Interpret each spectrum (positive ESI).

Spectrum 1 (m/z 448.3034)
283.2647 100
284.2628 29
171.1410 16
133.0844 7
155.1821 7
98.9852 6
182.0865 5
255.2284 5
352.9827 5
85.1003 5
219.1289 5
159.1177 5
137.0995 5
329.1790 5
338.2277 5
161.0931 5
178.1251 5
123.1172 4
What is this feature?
The ion is C26H42NO5+. This scan alone may not settle the call. Retention 444 s.

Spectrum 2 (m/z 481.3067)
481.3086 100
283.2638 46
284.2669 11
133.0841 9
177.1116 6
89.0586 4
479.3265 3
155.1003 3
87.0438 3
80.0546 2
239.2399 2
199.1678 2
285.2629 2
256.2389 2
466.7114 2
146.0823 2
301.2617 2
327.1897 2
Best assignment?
Low-mass fragments fit 89.0586 C4H9O2+, 87.0438 C4H7O2+. Retention 445 s.

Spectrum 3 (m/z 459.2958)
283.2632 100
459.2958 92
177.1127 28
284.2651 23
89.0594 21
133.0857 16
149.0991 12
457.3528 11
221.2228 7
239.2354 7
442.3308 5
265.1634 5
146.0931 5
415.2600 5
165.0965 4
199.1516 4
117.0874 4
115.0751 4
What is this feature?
Tentative composition C28H40N2NaO2+. Another ion of the same compound would help confirm this. Retention 445 s.
Peak formulas, by exact mass: 146.0931 = C8H13NNa+ | 239.2354 = C16H31O+ | 283.2632 = C18H35O2+ | 415.2600 = C27H36NaO2+ | 459.2958 = C28H40N2NaO2+ (precursor)

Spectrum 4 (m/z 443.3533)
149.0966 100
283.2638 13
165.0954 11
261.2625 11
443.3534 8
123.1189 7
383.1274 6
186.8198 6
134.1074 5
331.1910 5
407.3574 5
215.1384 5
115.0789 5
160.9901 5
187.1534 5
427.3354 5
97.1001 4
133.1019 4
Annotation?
Tentative composition C29H47O3+. Retention 446 s.
Peak formulas, by exact mass: 97.1001 = C7H13+ | 149.0966 = C10H13O+ | 283.2638 = C18H35O2+ | 443.3534 = C29H47O3+ (precursor)

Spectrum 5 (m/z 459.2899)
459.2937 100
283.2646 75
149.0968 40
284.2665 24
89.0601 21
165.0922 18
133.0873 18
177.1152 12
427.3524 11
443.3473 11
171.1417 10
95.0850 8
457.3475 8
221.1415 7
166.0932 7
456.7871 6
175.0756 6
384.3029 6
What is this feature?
Low-mass fragments fit 149.0968 C10H13O+, 95.0850 C7H11+, 89.0601 C4H9O2+. Possible markers: 89.0601 (polyethylene glycol unit). Retention 446 s.

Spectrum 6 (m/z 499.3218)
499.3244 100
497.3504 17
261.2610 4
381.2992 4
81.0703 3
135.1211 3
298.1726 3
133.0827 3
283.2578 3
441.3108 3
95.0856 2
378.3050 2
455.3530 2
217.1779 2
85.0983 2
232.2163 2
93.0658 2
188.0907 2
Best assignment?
Low-mass fragments fit 95.0856 C7H11+, 81.0703 C6H9+. Retention 447 s.

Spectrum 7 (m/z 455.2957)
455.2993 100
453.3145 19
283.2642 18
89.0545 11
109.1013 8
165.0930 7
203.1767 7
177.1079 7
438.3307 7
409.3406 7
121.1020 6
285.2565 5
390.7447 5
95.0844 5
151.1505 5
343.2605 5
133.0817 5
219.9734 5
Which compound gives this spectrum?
Low-mass fragments fit 121.1020 C9H13+, 109.1013 C8H13+. Retention 447 s.

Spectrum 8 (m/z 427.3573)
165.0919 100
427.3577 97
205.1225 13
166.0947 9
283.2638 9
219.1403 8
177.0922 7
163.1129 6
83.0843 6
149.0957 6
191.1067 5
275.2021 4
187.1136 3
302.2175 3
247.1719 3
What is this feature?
The ion is C29H47O2+. This scan alone may not settle the call. Retention 447 s.

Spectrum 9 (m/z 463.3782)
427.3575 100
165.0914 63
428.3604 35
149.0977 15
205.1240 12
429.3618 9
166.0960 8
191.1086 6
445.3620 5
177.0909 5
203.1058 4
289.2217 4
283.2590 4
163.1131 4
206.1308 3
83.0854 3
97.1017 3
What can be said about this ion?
The ion is C29H51O4+. This scan alone may not settle the call. Retention 449 s.
Peak formulas, by exact mass: 165.0914 = C10H13O2+ | 177.0909 = C11H13O2+ | 203.1058 = C13H15O2+ | 427.3575 = C29H47O2+

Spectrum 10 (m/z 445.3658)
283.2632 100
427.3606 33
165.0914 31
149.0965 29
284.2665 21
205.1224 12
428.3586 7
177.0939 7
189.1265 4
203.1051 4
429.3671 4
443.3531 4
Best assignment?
The ion is C29H49O3+. This scan alone may not settle the call. Retention 450 s.
Peak formulas, by exact mass: 149.0965 = C10H13O+ | 165.0914 = C10H13O2+ | 189.1265 = C13H17O+ | 203.1051 = C13H15O2+ | 205.1224 = C13H17O2+ | 283.2632 = C18H35O2+

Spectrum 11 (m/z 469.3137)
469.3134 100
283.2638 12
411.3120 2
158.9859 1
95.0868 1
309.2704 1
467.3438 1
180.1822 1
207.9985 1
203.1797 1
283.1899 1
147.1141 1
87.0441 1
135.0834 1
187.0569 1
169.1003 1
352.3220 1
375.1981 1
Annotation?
Tentative composition C24H46NaO7+. Another ion of the same compound would help confirm this. Retention 452 s.
Peak formulas, by exact mass: 87.0441 = C4H7O2+ | 169.1003 = C13H13+ | 187.0569 = C6H12NaO5+ | 203.1797 = C15H23+ | 283.1899 = C16H27O4+ | 283.2638 = C18H35O2+ | 411.3120 = C24H43O5+ | 469.3134 = C24H46NaO7+ (precursor)

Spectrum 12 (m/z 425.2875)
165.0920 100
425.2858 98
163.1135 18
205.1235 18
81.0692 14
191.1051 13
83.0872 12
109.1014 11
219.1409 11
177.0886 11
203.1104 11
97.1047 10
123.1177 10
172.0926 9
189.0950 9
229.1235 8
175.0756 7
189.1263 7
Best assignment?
Low-mass fragments fit 109.1014 C8H13+, 81.0692 C6H9+. Retention 453 s.

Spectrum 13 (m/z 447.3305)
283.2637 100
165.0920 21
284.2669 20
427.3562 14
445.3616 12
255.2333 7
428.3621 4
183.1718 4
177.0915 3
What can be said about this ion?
Tentative composition C24H47O7+. Another ion of the same compound would help confirm this. Retention 454 s.
Peak formulas, by exact mass: 283.2637 = C18H35O2+

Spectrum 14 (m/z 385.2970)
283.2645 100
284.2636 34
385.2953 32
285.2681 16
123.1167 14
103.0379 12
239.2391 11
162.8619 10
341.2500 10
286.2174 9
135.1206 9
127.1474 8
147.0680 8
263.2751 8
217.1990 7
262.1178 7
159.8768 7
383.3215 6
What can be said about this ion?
Mass differences fit C6H10O4 to 239.2391. Low-mass fragments fit 127.1474 C9H19+, 123.1167 C9H15+, 103.0379 C4H7O3+. Retention 454 s.

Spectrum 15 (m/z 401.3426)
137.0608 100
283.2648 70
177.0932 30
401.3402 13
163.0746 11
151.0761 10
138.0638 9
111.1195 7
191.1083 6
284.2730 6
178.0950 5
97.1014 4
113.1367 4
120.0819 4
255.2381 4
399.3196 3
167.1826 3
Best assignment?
The ion is C27H45O2+. This scan alone may not settle the call. Retention 455 s.

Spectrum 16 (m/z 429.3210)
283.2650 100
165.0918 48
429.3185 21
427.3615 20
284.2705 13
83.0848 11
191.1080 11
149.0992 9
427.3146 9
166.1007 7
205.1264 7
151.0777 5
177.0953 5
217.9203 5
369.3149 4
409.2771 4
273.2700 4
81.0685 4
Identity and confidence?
Tentative composition C24H45O6+. This scan alone may not settle the call. Retention 455 s.

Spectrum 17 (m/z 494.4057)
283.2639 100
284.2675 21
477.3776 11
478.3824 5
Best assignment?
The ion is C26H56NO7+. Much of the strong signal is not assigned to this ion. Retention 455 s.

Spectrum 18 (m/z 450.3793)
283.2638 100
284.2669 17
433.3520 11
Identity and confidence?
The ion is C24H52NO6+. Much of the strong signal is not assigned to this ion. Retention 459 s.

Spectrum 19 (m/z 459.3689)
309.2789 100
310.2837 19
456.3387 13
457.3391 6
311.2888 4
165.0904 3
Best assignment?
Ion C26H51O6+, likely [M+H]+ of C26H50O6; structure open. Class: Fatty Acyls. Retention 463 s.
Peak formulas, by exact mass: 309.2789 = C20H37O2+

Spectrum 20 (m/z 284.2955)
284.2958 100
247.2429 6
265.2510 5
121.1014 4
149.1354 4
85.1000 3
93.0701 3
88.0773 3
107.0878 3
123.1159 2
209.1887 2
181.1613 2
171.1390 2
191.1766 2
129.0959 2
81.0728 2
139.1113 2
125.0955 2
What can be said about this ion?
Tentative composition C18H38NO+. Retention 464 s.

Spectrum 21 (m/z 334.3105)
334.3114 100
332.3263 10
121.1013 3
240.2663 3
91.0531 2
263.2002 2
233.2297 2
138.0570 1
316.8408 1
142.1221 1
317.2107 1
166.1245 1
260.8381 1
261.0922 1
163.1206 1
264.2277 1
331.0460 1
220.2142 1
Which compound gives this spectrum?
Tentative composition C22H40NO+. Retention 465 s.

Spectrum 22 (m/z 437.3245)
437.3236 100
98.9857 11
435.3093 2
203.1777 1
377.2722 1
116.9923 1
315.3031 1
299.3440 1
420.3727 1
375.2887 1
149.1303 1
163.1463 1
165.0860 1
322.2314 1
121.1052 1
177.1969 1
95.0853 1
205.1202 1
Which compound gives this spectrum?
Tentative composition C24H46NaO5+. Another ion of the same compound would help confirm this. Retention 465 s.

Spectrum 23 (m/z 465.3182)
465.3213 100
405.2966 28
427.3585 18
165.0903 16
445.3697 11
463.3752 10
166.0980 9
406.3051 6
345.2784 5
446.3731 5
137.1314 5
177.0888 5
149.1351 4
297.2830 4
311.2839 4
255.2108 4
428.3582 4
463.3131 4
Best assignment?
Tentative composition C27H45O6+. This scan alone may not settle the call. Retention 466 s.

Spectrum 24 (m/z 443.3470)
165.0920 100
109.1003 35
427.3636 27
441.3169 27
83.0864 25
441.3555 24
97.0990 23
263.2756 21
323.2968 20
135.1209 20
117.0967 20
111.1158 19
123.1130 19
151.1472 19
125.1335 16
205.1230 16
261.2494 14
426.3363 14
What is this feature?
Low-mass fragments fit 151.1472 C11H19+, 111.1158 C8H15+, 109.1003 C8H13+. Retention 467 s.

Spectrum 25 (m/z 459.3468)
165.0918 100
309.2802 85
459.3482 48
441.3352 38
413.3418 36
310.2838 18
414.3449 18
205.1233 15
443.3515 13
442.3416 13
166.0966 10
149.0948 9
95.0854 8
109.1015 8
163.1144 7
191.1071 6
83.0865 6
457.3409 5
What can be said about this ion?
The ion is C29H47O4+. This scan alone may not settle the call. Retention 468 s.

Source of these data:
Organism: Homo sapiens
Instrument: maXis impact HD
Extract: 90% ethanol-water
Method: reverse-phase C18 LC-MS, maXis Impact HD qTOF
Material: stool (fecal swab)
Data set: American Gut Phase 1 - Metabolomics
Tags: human, stool, fecal, metabolome
